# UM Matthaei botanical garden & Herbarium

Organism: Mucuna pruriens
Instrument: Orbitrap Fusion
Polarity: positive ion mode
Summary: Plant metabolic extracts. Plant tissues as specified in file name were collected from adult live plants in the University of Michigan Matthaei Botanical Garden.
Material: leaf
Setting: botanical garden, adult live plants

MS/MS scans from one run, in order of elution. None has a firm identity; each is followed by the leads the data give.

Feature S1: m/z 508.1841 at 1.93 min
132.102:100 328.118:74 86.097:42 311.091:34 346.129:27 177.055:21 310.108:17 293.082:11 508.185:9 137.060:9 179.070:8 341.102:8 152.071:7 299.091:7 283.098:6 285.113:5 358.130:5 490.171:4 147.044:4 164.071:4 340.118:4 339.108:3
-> Best ion formula, uncertain: C24H30NO11+. A better scan would help confirm this.
Annotated peaks: 86.097 C5H12N+; 132.102 C6H14NO2+; 137.060 C8H9O2+; 147.044 C9H7O2+; 152.071 C8H10NO2+; 177.055 C10H9O3+; 179.070 C10H11O3+; 283.098 C17H15O4+; 285.113 C17H17O4+; 299.091 C17H15O5+; 310.108 C18H16NO4+; 311.091 C18H15O5+; 328.118 C18H18NO5+; 341.102 C19H17O6+; 346.129 C18H20NO6+; 358.130 C19H20NO6+; 490.171 C24H28NO10+ loss of H2O; 508.185 C24H30NO11+ (precursor)

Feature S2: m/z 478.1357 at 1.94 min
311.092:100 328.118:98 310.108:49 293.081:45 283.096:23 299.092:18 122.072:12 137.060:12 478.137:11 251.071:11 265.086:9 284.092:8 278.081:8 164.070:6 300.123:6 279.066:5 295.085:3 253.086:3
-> Formula candidates: C22H24NO11+ (91% of fragment height). The first would be C22H20O11 as [M+NH4]+. Assuming C22H24NO11+: fragment formulas: 328.118 C18H18NO5+, 311.092 C18H15O5+, 310.108 C18H16NO4+, 300.123 C17H18NO4+, 299.092 C17H15O5+, 293.081 C18H13O4+, 284.092 C16H14NO4+, 283.096 C17H15O4+, 279.066 C17H11O4+, 278.081 C17H12NO3+, 265.086 C17H13O3+, 251.071 C16H11O3+, 164.070 C9H10NO2+, 137.060 C8H9O2+.

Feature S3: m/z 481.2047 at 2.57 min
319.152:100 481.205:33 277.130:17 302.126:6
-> Precursor loses C6H10O5 to 319.152.

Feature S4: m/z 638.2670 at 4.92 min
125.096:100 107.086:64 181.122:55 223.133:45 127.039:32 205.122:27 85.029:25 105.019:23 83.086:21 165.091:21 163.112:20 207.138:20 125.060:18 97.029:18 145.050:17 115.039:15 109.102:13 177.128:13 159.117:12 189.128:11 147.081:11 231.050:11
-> Best ion formula, uncertain: C27H44NO16+.
Possible structures for C27H40O16 [M+NH4]+ (probability): C=CCc1ccc(OC2OC(COC3OCC(O)C(O)C3O)C(O)C(O)C2OC2OC(CO)C(O)C(O)C2O)c(OC)c1 (11%); none of these (89%)
Annotated peaks: 83.086 C6H11+; 85.029 C4H5O2+; 97.029 C5H5O2+; 105.019 C3H5O4+; 107.086 C8H11+; 109.102 C8H13+; 115.039 C5H7O3+; 125.060 C7H9O2+; 125.096 C8H13O+; 127.039 C6H7O3+; 145.050 C6H9O4+; 147.081 C10H11O+; 159.117 C12H15+; 163.112 C11H15O+; 165.091 C10H13O2+; 177.128 C12H17O+; 181.122 C11H17O2+; 189.128 C13H17O+; 205.122 C13H17O2+; 207.138 C13H19O2+; 223.133 C13H19O3+; 231.050 C9H11O7+

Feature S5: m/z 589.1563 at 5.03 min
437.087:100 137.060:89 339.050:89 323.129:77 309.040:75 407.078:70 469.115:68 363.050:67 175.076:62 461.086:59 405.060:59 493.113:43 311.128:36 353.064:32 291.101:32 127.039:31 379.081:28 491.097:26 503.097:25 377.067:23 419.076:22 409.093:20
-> Best ion formula, uncertain: C28H29O14+. A better scan would help confirm this.
Annotated peaks: 127.039 C6H7O3+; 137.060 C8H9O2+; 175.076 C11H11O2+; 291.101 C19H15O3+; 309.040 C17H9O6+; 311.128 C19H19O4+; 323.129 C20H19O4+; 339.050 C18H11O7+; 363.050 C20H11O7+; 377.067 C21H13O7+; 379.081 C21H15O7+; 407.078 C22H15O8+; 409.093 C22H17O8+; 437.087 C23H17O9+; 461.086 C25H17O9+; 469.115 C24H21O10+; 491.097 C26H19O10+ loss of C2H10O4; 493.113 C26H21O10+ loss of C2H8O4; 503.097 C27H19O10+ loss of CH10O4

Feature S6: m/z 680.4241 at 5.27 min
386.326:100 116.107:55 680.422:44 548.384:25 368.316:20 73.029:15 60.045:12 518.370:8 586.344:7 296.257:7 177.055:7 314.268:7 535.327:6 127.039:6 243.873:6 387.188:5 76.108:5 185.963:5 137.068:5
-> By mass alone: 127.039 C6H7O3+, 116.107 C6H14NO+, 73.029 C3H5O2+.

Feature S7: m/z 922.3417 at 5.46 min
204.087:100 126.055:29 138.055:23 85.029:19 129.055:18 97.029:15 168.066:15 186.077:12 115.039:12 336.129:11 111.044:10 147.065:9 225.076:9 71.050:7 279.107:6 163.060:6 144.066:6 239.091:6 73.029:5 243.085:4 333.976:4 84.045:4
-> Best ion formula, uncertain: C36H60NO26+.
Annotated peaks: 71.050 C4H7O+; 73.029 C3H5O2+; 84.045 C4H6NO+; 85.029 C4H5O2+; 97.029 C5H5O2+; 111.044 C6H7O2+; 115.039 C5H7O3+; 126.055 C6H8NO2+; 129.055 C6H9O3+; 138.055 C7H8NO2+; 144.066 C6H10NO3+; 147.065 C6H11O4+; 163.060 C6H11O5+; 168.066 C8H10NO3+; 186.077 C8H12NO4+; 204.087 C8H14NO5+; 225.076 C11H13O5+; 239.091 C12H15O5+; 279.107 C11H19O8+; 336.129 C13H22NO9+

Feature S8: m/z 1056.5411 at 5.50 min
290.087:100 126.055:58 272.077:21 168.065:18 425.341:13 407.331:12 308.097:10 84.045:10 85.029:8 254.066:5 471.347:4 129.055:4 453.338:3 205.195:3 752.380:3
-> Best ion formula, uncertain: C52H82NO21+. This ion alone may not settle the call.
Annotated peaks: 84.045 C4H6NO+; 85.029 C4H5O2+; 126.055 C6H8NO2+; 168.065 C8H10NO3+; 254.066 C11H12NO6+; 272.077 C11H14NO7+; 290.087 C11H16NO8+; 407.331 C29H43O+; 425.341 C29H45O2+

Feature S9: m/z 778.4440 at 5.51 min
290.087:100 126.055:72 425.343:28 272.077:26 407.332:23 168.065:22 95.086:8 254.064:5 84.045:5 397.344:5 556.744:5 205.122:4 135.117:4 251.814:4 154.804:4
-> By mass alone: 168.065 C8H10NO3+, 126.055 C6H8NO2+.

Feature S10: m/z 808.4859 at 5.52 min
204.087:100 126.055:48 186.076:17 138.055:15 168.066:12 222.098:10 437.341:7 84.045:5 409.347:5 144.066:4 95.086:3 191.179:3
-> Tentatively CC(=O)NC1C(OC2CCC3(C)C(CCC4(C)C3CC=C3C5CC(C)(C)CCC5(C(=O)O)C(O)CC34C)C2(C)C)OC(COC2OCC(O)C(O)C2O)C(O)C1O or a related isomer (C43H69NO13, [M+H]+).
Possible structures for C43H69NO13 [M+H]+ (probability): CC(=O)NC1C(OC2CCC3(C)C(CCC4(C)C3CC=C3C5CC(C)(C)CCC5(C(=O)O)C(O)CC34C)C2(C)C)OC(COC2OCC(O)C(O)C2O)C(O)C1O (10%); none of these (90%)
Annotated peaks: 84.045 C4H6NO+; 126.055 C6H8NO2+; 138.055 C7H8NO2+; 168.066 C8H10NO3+; 186.076 C8H12NO4+; 204.087 C8H14NO5+; 222.098 C8H16NO6+; 409.347 C29H45O+; 437.341 C30H45O2+

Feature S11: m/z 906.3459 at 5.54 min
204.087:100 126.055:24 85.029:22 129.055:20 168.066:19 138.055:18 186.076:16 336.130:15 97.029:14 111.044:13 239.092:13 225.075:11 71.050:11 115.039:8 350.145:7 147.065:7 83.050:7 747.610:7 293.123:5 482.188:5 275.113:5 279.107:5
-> Tentatively CC(=O)NC1C(O)OC(CO)C(OC2OC(CO)C(O)C(O)C2O)C1OC1OC(C)C(O)C(OC2OC(C)C(O)C(O)C2OC2OC(C)C(O)C(OC(C)=O)C2O)C1OC(C)=O or a related isomer (C36H59NO25, [M+H]+).
Annotated peaks: 71.050 C4H7O+; 83.050 C5H7O+; 85.029 C4H5O2+; 97.029 C5H5O2+; 111.044 C6H7O2+; 115.039 C5H7O3+; 126.055 C6H8NO2+; 129.055 C6H9O3+; 138.055 C7H8NO2+; 147.065 C6H11O4+; 168.066 C8H10NO3+; 186.076 C8H12NO4+; 204.087 C8H14NO5+; 225.075 C11H13O5+; 239.092 C12H15O5+; 275.113 C12H19O7+; 279.107 C11H19O8+; 293.123 C12H21O8+; 336.130 C13H22NO9+; 350.145 C14H24NO9+; 482.188 C19H32NO13+

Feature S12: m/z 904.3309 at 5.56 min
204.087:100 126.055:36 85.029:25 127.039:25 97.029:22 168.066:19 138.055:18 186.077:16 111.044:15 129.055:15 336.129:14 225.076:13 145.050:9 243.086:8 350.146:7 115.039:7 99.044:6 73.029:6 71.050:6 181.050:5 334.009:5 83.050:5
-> Best ion formula, uncertain: C36H58NO25+.
Annotated peaks: 71.050 C4H7O+; 73.029 C3H5O2+; 83.050 C5H7O+; 85.029 C4H5O2+; 97.029 C5H5O2+; 99.044 C5H7O2+; 111.044 C6H7O2+; 115.039 C5H7O3+; 127.039 C6H7O3+; 129.055 C6H9O3+; 145.050 C6H9O4+; 168.066 C8H10NO3+; 181.050 C9H9O4+; 186.077 C8H12NO4+; 204.087 C8H14NO5+; 225.076 C11H13O5+; 243.086 C11H15O6+; 336.129 C13H22NO9+; 350.146 C14H24NO9+

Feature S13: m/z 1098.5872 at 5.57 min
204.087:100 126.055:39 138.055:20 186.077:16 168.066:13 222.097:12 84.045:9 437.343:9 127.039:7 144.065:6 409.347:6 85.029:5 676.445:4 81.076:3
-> Best ion formula, uncertain: C55H88NO21+.
Annotated peaks: 84.045 C4H6NO+; 85.029 C4H5O2+; 126.055 C6H8NO2+; 127.039 C6H7O3+; 138.055 C7H8NO2+; 144.065 C6H10NO3+; 168.066 C8H10NO3+; 186.077 C8H12NO4+; 204.087 C8H14NO5+; 222.097 C8H16NO6+; 409.347 C29H45O+; 437.343 C30H45O2+

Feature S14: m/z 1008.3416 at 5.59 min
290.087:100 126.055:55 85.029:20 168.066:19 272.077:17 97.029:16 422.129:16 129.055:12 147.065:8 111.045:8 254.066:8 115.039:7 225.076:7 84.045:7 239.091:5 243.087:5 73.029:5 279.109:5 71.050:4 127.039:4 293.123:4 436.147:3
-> By mass alone: 168.066 C8H10NO3+, 147.065 C6H11O4+, 129.055 C6H9O3+, 126.055 C6H8NO2+, 115.039 C5H7O3+, 111.045 C6H7O2+, 97.029 C5H5O2+, 85.029 C4H5O2+, 84.045 C4H6NO+.

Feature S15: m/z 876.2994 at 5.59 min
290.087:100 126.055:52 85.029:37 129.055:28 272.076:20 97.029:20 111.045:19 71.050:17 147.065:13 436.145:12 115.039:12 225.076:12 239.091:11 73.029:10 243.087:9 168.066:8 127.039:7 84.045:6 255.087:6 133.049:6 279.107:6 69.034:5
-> By mass alone: 168.066 C8H10NO3+, 147.065 C6H11O4+, 129.055 C6H9O3+, 127.039 C6H7O3+, 126.055 C6H8NO2+, 115.039 C5H7O3+, 111.045 C6H7O2+, 97.029 C5H5O2+, 85.029 C4H5O2+, 84.045 C4H6NO+, 69.034 C4H5O+.

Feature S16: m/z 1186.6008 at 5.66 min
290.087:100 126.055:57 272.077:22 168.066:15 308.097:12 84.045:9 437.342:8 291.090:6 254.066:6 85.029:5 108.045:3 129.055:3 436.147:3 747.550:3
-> Ion C58H92NO24+, likely [2M+NH4]+ of C29H44O12; structure open. This ion alone may not settle the call.
Annotated peaks: 84.045 C4H6NO+; 85.029 C4H5O2+; 126.055 C6H8NO2+; 168.066 C8H10NO3+; 254.066 C11H12NO6+; 272.077 C11H14NO7+; 290.087 C11H16NO8+; 308.097 C11H18NO9+; 437.342 C30H45O2+

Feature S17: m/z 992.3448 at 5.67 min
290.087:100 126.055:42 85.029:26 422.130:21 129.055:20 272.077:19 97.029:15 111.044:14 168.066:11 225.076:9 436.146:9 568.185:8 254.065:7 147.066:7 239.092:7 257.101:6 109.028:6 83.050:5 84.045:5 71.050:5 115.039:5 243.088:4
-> By mass alone: 168.066 C8H10NO3+, 147.066 C6H11O4+, 129.055 C6H9O3+, 126.055 C6H8NO2+, 111.044 C6H7O2+, 109.028 C6H5O2+, 97.029 C5H5O2+, 85.029 C4H5O2+, 83.050 C5H7O+.

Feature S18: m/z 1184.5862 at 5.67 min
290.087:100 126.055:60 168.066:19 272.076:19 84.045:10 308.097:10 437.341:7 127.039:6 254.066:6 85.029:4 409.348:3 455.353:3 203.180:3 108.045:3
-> By mass alone: 168.066 C8H10NO3+, 127.039 C6H7O3+, 126.055 C6H8NO2+, 84.045 C4H6NO+.

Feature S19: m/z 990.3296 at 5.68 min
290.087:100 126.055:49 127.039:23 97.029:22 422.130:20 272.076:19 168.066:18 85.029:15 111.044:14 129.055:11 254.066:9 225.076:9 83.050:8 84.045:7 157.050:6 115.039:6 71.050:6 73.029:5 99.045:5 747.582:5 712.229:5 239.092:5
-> By mass alone: 168.066 C8H10NO3+, 157.050 C7H9O4+, 129.055 C6H9O3+, 127.039 C6H7O3+, 126.055 C6H8NO2+, 115.039 C5H7O3+, 111.044 C6H7O2+, 97.029 C5H5O2+, 85.029 C4H5O2+, 83.050 C5H7O+.

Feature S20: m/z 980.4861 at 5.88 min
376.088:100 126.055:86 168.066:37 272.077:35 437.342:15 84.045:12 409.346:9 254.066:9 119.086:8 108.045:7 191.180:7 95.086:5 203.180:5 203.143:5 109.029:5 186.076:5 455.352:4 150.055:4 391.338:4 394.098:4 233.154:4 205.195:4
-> Best ion formula, uncertain: C49H74NO19+.
Annotated peaks: 84.045 C4H6NO+; 95.086 C7H11+; 108.045 C6H6NO+; 109.029 C6H5O2+; 119.086 C9H11+; 126.055 C6H8NO2+; 150.055 C8H8NO2+; 168.066 C8H10NO3+; 186.076 C8H12NO4+; 191.180 C14H23+; 203.143 C14H19O+; 203.180 C15H23+; 254.066 C11H12NO6+; 272.077 C11H14NO7+; 376.088 C14H18NO11+; 391.338 C29H43+; 409.346 C29H45O+; 437.342 C30H45O2+; 455.352 C30H47O3+

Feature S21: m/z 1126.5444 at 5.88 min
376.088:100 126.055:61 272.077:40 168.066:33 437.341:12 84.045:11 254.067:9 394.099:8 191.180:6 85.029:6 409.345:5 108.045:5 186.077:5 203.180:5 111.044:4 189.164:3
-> Best ion formula, uncertain: C54H86NaO23+. What was isolated is the M+1 isotope of that ion.

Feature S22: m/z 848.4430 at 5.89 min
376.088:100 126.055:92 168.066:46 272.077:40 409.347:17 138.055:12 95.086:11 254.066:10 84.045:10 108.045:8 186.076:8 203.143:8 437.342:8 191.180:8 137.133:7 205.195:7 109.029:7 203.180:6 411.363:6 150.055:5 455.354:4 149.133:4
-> Ion C44H66NO15+, likely [M+H]+ of C44H65NO15; structure open.
Annotated peaks: 84.045 C4H6NO+; 95.086 C7H11+; 108.045 C6H6NO+; 109.029 C6H5O2+; 126.055 C6H8NO2+; 137.133 C10H17+; 138.055 C7H8NO2+; 149.133 C11H17+; 150.055 C8H8NO2+; 168.066 C8H10NO3+; 186.076 C8H12NO4+; 191.180 C14H23+; 203.143 C14H19O+; 203.180 C15H23+; 205.195 C15H25+; 254.066 C11H12NO6+; 272.077 C11H14NO7+; 376.088 C14H18NO11+; 409.347 C29H45O+; 411.363 C29H47O+; 437.342 C30H45O2+
